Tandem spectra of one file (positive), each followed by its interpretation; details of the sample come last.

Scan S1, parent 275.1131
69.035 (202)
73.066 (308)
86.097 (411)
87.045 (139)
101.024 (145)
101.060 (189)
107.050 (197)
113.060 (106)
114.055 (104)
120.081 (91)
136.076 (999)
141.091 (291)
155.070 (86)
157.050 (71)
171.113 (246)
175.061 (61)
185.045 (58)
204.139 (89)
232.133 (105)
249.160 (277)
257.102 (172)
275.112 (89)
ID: Mass differences fit C6H10O5 to 113.060. Fragments with one fitting formula: 120.081 C8H10N+, 114.055 C5H8NO2+, 107.050 C7H7O+, 101.060 C5H9O2+, 101.024 C4H5O3+, 87.045 C4H7O2+, 86.097 C5H12N+, 73.066 C4H9O+, 69.035 C4H5O+. Tentative formulas, best first: C13H15N4O3+ (76% of fragment height). RT 175 s.

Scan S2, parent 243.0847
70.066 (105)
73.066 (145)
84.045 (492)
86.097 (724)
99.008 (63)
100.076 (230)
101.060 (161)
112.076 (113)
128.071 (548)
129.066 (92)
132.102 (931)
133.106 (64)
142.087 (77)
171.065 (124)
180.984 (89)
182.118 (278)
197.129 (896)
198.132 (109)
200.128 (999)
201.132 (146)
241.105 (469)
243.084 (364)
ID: Fragments with one fitting formula: 101.060 C5H9O2+, 100.076 C5H10NO+, 84.045 C4H6NO+, 73.066 C4H9O+, 70.066 C4H8N+. RT 177 s.

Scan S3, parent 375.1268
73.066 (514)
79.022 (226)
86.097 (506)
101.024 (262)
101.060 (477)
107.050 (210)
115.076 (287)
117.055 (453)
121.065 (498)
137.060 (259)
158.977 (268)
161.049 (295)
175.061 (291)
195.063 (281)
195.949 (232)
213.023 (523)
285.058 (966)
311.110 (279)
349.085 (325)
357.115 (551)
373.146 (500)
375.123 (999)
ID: Mass differences fit C6H12O6 to 195.063. Fragments with one fitting formula: 121.065 C8H9O+, 117.055 C5H9O3+, 101.060 C5H9O2+, 101.024 C4H5O3+, 86.097 C5H12N+, 73.066 C4H9O+. RT 177 s.

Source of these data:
Organism: Fusarium fujikuroi
Instrument: Q Exactive
Treatment: unconditioned medium control
Material: culture extract
Medium: low-nitrogen ICI medium (6 mM NH4NO3)
Project: Fusarium
